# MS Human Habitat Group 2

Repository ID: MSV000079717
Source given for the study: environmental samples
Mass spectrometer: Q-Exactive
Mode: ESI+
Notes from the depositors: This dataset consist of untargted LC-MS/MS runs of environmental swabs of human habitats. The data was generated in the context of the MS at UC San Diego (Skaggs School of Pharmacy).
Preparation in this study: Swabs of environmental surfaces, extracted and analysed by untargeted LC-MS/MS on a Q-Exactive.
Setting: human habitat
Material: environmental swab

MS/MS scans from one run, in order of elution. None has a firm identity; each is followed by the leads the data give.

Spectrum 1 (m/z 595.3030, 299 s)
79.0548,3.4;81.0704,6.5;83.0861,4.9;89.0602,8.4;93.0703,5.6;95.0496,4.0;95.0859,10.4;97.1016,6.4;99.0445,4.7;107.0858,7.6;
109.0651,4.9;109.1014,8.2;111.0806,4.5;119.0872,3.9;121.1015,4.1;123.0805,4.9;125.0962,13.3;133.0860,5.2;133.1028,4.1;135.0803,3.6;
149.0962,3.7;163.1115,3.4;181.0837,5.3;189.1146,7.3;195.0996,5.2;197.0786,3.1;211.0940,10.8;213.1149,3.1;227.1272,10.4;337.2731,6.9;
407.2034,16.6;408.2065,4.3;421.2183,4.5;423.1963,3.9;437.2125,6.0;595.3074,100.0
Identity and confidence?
Low-mass fragments fit 149.0962 C10H13O+, 135.0803 C9H11O+, 133.0860 C6H13O3+, 125.0962 C8H13O+, 121.1015 C9H13+, 111.0806 C7H11O+, 109.1014 C8H13+, 109.0651 C7H9O+, 107.0858 C8H11+, 99.0445 C5H7O2+, 97.1016 C7H13+, 95.0859 C7H11+, 95.0496 C6H7O+, 93.0703 C7H9+, 89.0602 C4H9O2+, 83.0861 C6H11+, 81.0704 C6H9+, 79.0548 C6H7+. Formula: undetermined. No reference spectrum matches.

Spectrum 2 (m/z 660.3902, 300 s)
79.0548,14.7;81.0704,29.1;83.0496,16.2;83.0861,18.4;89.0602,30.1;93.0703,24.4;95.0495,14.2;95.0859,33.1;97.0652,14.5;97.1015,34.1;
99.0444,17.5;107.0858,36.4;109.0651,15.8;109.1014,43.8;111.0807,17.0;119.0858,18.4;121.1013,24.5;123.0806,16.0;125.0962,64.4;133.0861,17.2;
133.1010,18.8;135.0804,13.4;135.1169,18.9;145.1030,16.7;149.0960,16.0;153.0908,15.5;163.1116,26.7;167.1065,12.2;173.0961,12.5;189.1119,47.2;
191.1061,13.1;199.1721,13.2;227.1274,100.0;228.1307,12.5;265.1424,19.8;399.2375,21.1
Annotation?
Low-mass fragments fit 163.1116 C11H15O+, 149.0960 C10H13O+, 135.1169 C10H15+, 135.0804 C9H11O+, 133.1010 C10H13+, 133.0861 C6H13O3+, 125.0962 C8H13O+, 121.1013 C9H13+, 119.0858 C9H11+, 111.0807 C7H11O+, 109.1014 C8H13+, 109.0651 C7H9O+, 107.0858 C8H11+, 99.0444 C5H7O2+, 97.1015 C7H13+, 97.0652 C6H9O+, 95.0859 C7H11+, 95.0495 C6H7O+, 93.0703 C7H9+, 89.0602 C4H9O2+, 83.0861 C6H11+, 83.0496 C5H7O+, 81.0704 C6H9+, 79.0548 C6H7+. Formula: undetermined. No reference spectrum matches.

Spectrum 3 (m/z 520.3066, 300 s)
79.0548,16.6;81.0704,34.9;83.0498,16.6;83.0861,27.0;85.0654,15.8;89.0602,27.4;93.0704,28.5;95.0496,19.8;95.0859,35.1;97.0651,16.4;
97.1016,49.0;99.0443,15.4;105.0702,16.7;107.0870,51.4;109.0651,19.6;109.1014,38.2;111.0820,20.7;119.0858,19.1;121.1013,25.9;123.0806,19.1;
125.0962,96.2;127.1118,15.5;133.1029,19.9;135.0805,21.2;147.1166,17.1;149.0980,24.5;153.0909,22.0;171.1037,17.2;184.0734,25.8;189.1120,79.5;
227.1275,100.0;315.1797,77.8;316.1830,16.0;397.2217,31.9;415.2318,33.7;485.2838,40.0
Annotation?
Low-mass fragments fit 147.1166 C11H15+, 135.0805 C9H11O+, 127.1118 C8H15O+, 125.0962 C8H13O+, 121.1013 C9H13+, 119.0858 C9H11+, 109.1014 C8H13+, 109.0651 C7H9O+, 105.0702 C8H9+, 99.0443 C5H7O2+, 97.1016 C7H13+, 97.0651 C6H9O+, 95.0859 C7H11+, 95.0496 C6H7O+, 93.0704 C7H9+, 89.0602 C4H9O2+, 85.0654 C5H9O+, 83.0861 C6H11+, 83.0498 C5H7O+, 81.0704 C6H9+, 79.0548 C6H7+. Formula: undetermined. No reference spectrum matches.

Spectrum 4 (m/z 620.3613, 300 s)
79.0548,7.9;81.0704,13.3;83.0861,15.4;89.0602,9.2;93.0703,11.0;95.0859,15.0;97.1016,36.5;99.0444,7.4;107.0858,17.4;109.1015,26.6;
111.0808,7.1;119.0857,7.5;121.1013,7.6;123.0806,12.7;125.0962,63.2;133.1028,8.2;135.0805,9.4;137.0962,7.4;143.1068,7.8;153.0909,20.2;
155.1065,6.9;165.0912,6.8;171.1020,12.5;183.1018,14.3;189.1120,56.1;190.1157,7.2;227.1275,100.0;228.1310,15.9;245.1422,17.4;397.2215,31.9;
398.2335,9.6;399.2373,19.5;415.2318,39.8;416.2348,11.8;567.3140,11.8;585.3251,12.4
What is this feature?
Best ion formula, uncertain: C30H54NO12+.
Annotated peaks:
m/z 79.0548 C6H7+
m/z 81.0704 C6H9+
m/z 83.0861 C6H11+
m/z 89.0602 C4H9O2+
m/z 93.0703 C7H9+
m/z 95.0859 C7H11+
m/z 97.1016 C7H13+
m/z 99.0444 C5H7O2+
m/z 107.0858 C8H11+
m/z 109.1015 C8H13+
m/z 111.0808 C7H11O+
m/z 119.0857 C9H11+
m/z 121.1013 C9H13+
m/z 125.0962 C8H13O+
m/z 135.0805 C9H11O+
m/z 137.0962 C9H13O+
m/z 143.1068 C8H15O2+
m/z 153.0909 C9H13O2+
m/z 155.1065 C9H15O2+
m/z 165.0912 C10H13O2+
m/z 171.1020 C9H15O3+
m/z 183.1018 C10H15O3+
m/z 189.1120 C9H17O4+
m/z 227.1275 C12H19O4+
m/z 245.1422 C15H19NO2+•
m/z 397.2215 C21H33O7+
m/z 399.2373 C21H35O7+
m/z 415.2318 C21H35O8+
m/z 585.3251 C30H49O11+

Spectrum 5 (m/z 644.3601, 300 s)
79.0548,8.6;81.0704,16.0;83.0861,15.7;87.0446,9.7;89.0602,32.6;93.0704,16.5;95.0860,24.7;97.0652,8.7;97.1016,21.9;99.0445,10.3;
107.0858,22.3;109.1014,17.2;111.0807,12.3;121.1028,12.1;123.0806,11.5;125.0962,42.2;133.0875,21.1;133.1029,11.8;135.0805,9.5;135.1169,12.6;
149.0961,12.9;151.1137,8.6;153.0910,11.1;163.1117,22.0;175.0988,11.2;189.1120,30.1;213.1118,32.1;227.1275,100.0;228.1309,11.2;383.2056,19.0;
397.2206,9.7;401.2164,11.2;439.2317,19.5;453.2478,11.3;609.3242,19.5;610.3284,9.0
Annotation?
Precursor loses H2O + NH3 to 609.3242. Low-mass fragments fit 163.1117 C11H15O+, 149.0961 C10H13O+, 135.1169 C10H15+, 135.0805 C9H11O+, 125.0962 C8H13O+, 111.0807 C7H11O+, 109.1014 C8H13+, 107.0858 C8H11+, 99.0445 C5H7O2+, 97.1016 C7H13+, 97.0652 C6H9O+, 95.0860 C7H11+, 93.0704 C7H9+, 89.0602 C4H9O2+, 87.0446 C4H7O2+, 83.0861 C6H11+, 81.0704 C6H9+, 79.0548 C6H7+. Formula: undetermined. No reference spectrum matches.

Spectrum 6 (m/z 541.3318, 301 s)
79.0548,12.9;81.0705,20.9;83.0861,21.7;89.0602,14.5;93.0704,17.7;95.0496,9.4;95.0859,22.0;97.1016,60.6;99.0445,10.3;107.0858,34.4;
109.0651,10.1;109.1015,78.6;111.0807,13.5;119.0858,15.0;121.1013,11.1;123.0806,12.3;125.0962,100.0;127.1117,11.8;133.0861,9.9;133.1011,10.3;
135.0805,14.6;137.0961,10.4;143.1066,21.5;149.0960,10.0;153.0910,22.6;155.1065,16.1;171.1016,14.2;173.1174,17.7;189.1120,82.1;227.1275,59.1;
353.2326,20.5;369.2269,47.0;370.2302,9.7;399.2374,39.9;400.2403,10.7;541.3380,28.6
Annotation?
Low-mass fragments fit 173.1174 C9H17O3+, 171.1016 C9H15O3+, 155.1065 C9H15O2+, 149.0960 C10H13O+, 143.1066 C8H15O2+, 137.0961 C9H13O+, 135.0805 C9H11O+, 133.1011 C10H13+, 133.0861 C6H13O3+, 127.1117 C8H15O+, 125.0962 C8H13O+, 121.1013 C9H13+, 119.0858 C9H11+, 111.0807 C7H11O+, 109.1015 C8H13+, 109.0651 C7H9O+, 107.0858 C8H11+, 99.0445 C5H7O2+, 97.1016 C7H13+, 95.0859 C7H11+, 95.0496 C6H7O+, 93.0704 C7H9+, 89.0602 C4H9O2+, 83.0861 C6H11+, 81.0705 C6H9+, 79.0548 C6H7+. Formula candidates: C24H49N2O11+ (score 0.42, explains 90%). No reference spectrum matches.

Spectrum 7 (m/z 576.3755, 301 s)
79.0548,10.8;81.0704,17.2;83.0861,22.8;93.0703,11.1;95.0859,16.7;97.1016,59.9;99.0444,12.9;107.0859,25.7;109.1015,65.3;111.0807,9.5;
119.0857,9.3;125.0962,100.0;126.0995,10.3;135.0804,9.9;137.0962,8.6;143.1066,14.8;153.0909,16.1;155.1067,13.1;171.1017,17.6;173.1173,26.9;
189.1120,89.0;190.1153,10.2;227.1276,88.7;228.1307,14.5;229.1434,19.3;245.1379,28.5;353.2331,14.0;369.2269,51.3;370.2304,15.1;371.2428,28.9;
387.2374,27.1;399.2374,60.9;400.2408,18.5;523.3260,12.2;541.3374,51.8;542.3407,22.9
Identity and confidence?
Best ion formula, uncertain: C29H54NO10+.
Annotated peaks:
m/z 79.0548 C6H7+
m/z 81.0704 C6H9+
m/z 83.0861 C6H11+
m/z 93.0703 C7H9+
m/z 95.0859 C7H11+
m/z 97.1016 C7H13+
m/z 99.0444 C5H7O2+
m/z 107.0859 C8H11+
m/z 109.1015 C8H13+
m/z 111.0807 C7H11O+
m/z 119.0857 C9H11+
m/z 125.0962 C8H13O+
m/z 135.0804 C9H11O+
m/z 137.0962 C9H13O+
m/z 143.1066 C8H15O2+
m/z 153.0909 C9H13O2+
m/z 155.1067 C9H15O2+
m/z 171.1017 C9H15O3+
m/z 173.1173 C9H17O3+
m/z 189.1120 C9H17O4+
m/z 227.1276 C12H19O4+
m/z 229.1434 C12H21O4+
m/z 245.1379 C12H21O5+
m/z 353.2331 C20H33O5+
m/z 369.2269 C20H33O6+
m/z 371.2428 C20H35O6+
m/z 387.2374 C20H35O7+
m/z 399.2374 C21H35O7+
m/z 523.3260 C29H47O8+
m/z 541.3374 C29H49O9+

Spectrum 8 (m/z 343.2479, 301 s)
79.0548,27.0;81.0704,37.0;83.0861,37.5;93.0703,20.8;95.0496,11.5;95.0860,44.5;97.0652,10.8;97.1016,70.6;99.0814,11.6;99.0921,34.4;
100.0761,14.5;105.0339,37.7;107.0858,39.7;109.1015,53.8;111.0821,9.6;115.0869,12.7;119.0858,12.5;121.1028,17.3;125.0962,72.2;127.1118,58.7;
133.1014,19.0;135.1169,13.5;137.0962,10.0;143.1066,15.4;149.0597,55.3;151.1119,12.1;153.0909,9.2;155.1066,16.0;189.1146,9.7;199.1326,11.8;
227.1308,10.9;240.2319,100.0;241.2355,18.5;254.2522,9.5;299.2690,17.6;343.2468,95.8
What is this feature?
The ion is C19H35O5+. A better scan would help confirm this.
Annotated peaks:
m/z 79.0548 C6H7+
m/z 81.0704 C6H9+
m/z 83.0861 C6H11+
m/z 93.0703 C7H9+
m/z 95.0496 C6H7O+
m/z 95.0860 C7H11+
m/z 97.0652 C6H9O+
m/z 97.1016 C7H13+
m/z 99.0814 C6H11O+
m/z 105.0339 C7H5O+
m/z 107.0858 C8H11+
m/z 109.1015 C8H13+
m/z 119.0858 C9H11+
m/z 125.0962 C8H13O+
m/z 127.1118 C8H15O+
m/z 133.1014 C10H13+
m/z 135.1169 C10H15+
m/z 137.0962 C9H13O+
m/z 143.1066 C8H15O2+
m/z 149.0597 C9H9O2+
m/z 151.1119 C10H15O+
m/z 153.0909 C9H13O2+
m/z 155.1066 C9H15O2+
m/z 199.1326 C11H19O3+
m/z 343.2468 precursor

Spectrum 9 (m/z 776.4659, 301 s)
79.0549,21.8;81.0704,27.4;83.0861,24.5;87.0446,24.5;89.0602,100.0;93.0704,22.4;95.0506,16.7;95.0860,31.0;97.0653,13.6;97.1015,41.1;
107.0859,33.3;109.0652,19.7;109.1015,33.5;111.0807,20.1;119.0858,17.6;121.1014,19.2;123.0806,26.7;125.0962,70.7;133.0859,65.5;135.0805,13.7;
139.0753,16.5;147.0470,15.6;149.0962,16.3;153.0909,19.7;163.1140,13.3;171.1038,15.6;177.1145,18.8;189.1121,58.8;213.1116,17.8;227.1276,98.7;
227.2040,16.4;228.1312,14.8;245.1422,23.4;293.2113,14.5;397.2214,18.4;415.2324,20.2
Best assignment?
Low-mass fragments fit 149.0962 C10H13O+, 135.0805 C9H11O+, 133.0859 C6H13O3+, 125.0962 C8H13O+, 121.1014 C9H13+, 119.0858 C9H11+, 111.0807 C7H11O+, 109.1015 C8H13+, 109.0652 C7H9O+, 107.0859 C8H11+, 97.1015 C7H13+, 97.0653 C6H9O+, 95.0860 C7H11+, 93.0704 C7H9+, 89.0602 C4H9O2+, 87.0446 C4H7O2+, 83.0861 C6H11+, 81.0704 C6H9+, 79.0549 C6H7+. Formula: undetermined. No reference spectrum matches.

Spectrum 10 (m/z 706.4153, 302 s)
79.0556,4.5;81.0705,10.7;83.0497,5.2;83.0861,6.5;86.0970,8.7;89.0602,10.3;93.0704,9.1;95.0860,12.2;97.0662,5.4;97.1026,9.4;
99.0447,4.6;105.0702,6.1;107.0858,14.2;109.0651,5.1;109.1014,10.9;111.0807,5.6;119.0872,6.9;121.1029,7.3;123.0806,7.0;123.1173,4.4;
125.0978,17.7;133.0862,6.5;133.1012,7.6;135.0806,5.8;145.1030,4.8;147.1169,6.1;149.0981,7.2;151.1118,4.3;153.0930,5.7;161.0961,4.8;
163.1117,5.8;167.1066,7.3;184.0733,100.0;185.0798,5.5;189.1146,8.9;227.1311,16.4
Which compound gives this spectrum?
Low-mass fragments fit 163.1117 C11H15O+, 147.1169 C11H15+, 135.0806 C9H11O+, 133.1012 C10H13+, 133.0862 C6H13O3+, 111.0807 C7H11O+, 109.1014 C8H13+, 109.0651 C7H9O+, 107.0858 C8H11+, 105.0702 C8H9+, 95.0860 C7H11+, 93.0704 C7H9+, 89.0602 C4H9O2+, 86.0970 C5H12N+, 83.0861 C6H11+, 83.0497 C5H7O+, 81.0705 C6H9+. Formula candidates: C38H60NO11+ (score 0.35, explains 78%). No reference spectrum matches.

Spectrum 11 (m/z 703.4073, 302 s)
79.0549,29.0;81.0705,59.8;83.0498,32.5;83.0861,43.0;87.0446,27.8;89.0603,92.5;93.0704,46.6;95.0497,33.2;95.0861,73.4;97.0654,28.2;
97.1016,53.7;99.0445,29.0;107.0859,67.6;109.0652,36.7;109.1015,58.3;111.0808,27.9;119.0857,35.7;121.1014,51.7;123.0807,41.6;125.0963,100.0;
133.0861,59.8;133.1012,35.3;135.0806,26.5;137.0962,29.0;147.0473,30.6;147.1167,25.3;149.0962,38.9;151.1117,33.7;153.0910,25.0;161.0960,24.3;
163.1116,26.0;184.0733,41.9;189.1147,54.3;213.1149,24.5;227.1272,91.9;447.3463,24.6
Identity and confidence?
Low-mass fragments fit 163.1116 C11H15O+, 151.1117 C10H15O+, 149.0962 C10H13O+, 147.1167 C11H15+, 137.0962 C9H13O+, 135.0806 C9H11O+, 133.1012 C10H13+, 133.0861 C6H13O3+, 125.0963 C8H13O+, 121.1014 C9H13+, 119.0857 C9H11+, 111.0808 C7H11O+, 109.1015 C8H13+, 109.0652 C7H9O+, 107.0859 C8H11+, 99.0445 C5H7O2+, 97.1016 C7H13+, 97.0654 C6H9O+, 95.0861 C7H11+, 95.0497 C6H7O+, 93.0704 C7H9+, 89.0603 C4H9O2+, 87.0446 C4H7O2+, 83.0861 C6H11+, 83.0498 C5H7O+, 81.0705 C6H9+, 79.0549 C6H7+. Formula candidates: C39H59O11+ (score 0.11, explains 95%). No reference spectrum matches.

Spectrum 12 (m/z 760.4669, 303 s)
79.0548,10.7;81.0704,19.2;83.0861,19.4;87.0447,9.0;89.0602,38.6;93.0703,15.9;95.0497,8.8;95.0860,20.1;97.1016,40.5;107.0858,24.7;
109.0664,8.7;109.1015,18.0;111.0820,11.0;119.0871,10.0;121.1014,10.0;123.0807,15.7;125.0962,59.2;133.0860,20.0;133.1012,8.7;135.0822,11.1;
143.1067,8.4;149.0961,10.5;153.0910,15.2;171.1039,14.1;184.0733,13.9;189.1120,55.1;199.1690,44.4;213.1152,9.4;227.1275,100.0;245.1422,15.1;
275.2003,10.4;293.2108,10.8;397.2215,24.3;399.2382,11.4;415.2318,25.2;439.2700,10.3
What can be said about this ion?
Low-mass fragments fit 149.0961 C10H13O+, 143.1067 C8H15O2+, 133.1012 C10H13+, 133.0860 C6H13O3+, 125.0962 C8H13O+, 121.1014 C9H13+, 109.1015 C8H13+, 107.0858 C8H11+, 97.1016 C7H13+, 95.0860 C7H11+, 95.0497 C6H7O+, 93.0703 C7H9+, 89.0602 C4H9O2+, 87.0447 C4H7O2+, 83.0861 C6H11+, 81.0704 C6H9+, 79.0548 C6H7+. Formula: undetermined. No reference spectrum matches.

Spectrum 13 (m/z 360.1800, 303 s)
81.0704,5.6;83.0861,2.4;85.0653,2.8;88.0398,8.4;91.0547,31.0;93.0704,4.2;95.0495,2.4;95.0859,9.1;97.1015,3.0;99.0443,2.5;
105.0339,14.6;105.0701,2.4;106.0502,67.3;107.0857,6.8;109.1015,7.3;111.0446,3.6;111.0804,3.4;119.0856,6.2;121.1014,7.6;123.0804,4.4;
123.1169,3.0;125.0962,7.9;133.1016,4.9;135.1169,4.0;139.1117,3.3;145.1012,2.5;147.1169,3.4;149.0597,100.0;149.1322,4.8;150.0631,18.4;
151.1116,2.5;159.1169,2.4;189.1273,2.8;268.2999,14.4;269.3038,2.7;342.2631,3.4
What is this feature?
Best ion formula, uncertain: C20H26NO5+. A better scan would help confirm this.
Annotated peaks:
m/z 81.0704 C6H9+
m/z 91.0547 C7H7+
m/z 93.0704 C7H9+
m/z 95.0859 C7H11+
m/z 105.0339 C7H5O+
m/z 107.0857 C8H11+
m/z 109.1015 C8H13+
m/z 119.0856 C9H11+
m/z 121.1014 C9H13+
m/z 125.0962 C8H13O+
m/z 133.1016 C10H13+
m/z 149.0597 C9H9O2+
m/z 149.1322 C11H17+

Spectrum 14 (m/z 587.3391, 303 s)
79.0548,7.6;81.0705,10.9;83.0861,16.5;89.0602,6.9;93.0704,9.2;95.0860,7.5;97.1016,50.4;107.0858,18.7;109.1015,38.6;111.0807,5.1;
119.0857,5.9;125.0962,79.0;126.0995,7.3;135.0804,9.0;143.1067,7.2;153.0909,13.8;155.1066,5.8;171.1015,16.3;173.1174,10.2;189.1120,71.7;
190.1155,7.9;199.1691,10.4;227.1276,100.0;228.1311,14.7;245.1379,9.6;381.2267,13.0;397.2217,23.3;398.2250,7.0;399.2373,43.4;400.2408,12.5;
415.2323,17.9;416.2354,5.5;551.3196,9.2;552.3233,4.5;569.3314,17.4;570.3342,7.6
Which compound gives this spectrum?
Best ion formula, uncertain: C30H51O11+.
Annotated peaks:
m/z 79.0548 C6H7+
m/z 81.0705 C6H9+
m/z 83.0861 C6H11+
m/z 89.0602 C4H9O2+
m/z 93.0704 C7H9+
m/z 95.0860 C7H11+
m/z 97.1016 C7H13+
m/z 107.0858 C8H11+
m/z 109.1015 C8H13+
m/z 111.0807 C7H11O+
m/z 119.0857 C9H11+
m/z 125.0962 C8H13O+
m/z 135.0804 C9H11O+
m/z 143.1067 C8H15O2+
m/z 153.0909 C9H13O2+
m/z 155.1066 C9H15O2+
m/z 171.1015 C9H15O3+
m/z 173.1174 C9H17O3+
m/z 189.1120 C9H17O4+
m/z 199.1691 C12H23O2+
m/z 227.1276 C12H19O4+
m/z 245.1379 C12H21O5+
m/z 381.2267 C21H33O6+
m/z 397.2217 C21H33O7+
m/z 399.2373 C21H35O7+
m/z 415.2323 C21H35O8+
m/z 569.3314 C30H49O10+

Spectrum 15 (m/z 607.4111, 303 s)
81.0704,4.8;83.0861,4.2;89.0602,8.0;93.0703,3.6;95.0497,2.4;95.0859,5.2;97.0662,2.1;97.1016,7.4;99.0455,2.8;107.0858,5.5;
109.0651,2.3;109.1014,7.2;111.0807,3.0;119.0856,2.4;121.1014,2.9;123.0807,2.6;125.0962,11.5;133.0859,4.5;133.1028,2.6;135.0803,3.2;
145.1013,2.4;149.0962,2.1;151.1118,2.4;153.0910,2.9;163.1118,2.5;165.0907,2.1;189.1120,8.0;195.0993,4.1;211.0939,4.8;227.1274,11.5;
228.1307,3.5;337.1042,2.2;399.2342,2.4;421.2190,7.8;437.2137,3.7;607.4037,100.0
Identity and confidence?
Low-mass fragments fit 163.1118 C11H15O+, 151.1118 C10H15O+, 149.0962 C10H13O+, 145.1013 C11H13+, 135.0803 C9H11O+, 133.0859 C6H13O3+, 125.0962 C8H13O+, 121.1014 C9H13+, 119.0856 C9H11+, 111.0807 C7H11O+, 109.1014 C8H13+, 109.0651 C7H9O+, 107.0858 C8H11+, 97.1016 C7H13+, 95.0859 C7H11+, 95.0497 C6H7O+, 93.0703 C7H9+, 89.0602 C4H9O2+, 83.0861 C6H11+, 81.0704 C6H9+. Formula: undetermined. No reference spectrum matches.

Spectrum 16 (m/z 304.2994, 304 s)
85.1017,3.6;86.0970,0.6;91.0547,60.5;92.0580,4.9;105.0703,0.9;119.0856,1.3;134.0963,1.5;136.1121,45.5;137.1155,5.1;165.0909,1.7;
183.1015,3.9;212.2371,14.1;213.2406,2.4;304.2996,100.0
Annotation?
Likely formula C21H38N ([M]+, ion C21H38N+). Class: Benzene and substituted derivatives.
Structure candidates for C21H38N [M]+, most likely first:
0.30 Benzododecinium, CCCCCCCCCCCC[N+](C)(C)Cc1ccccc1
0.05 benzyl-dodecan-2-yl-dimethylazanium, CCCCCCCCCCC(C)[N+](C)(C)Cc1ccccc1
0.65 not listed
Annotated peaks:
m/z 85.1017 C6H13+
m/z 91.0547 C7H7+
m/z 136.1121 C9H14N+
m/z 212.2371 C14H30N+
m/z 304.2996 precursor
